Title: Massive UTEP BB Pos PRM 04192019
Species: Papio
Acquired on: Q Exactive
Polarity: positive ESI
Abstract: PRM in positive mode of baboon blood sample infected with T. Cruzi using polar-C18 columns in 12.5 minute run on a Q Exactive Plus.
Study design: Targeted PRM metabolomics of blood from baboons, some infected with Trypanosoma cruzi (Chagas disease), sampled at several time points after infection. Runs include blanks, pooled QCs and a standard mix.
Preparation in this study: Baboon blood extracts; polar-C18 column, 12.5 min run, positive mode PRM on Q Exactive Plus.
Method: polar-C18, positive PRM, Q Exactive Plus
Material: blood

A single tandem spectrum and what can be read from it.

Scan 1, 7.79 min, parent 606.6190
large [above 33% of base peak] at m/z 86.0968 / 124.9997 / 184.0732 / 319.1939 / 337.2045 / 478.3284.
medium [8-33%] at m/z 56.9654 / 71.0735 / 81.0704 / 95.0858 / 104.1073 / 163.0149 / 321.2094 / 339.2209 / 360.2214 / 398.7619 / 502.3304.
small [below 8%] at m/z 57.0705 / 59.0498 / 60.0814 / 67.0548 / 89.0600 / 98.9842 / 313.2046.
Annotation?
By mass alone: 104.1073 C5H14NO+, 95.0858 C7H11+, 89.0600 C4H9O2+, 86.0968 C5H12N+, 81.0704 C6H9+, 59.0498 C3H7O+.
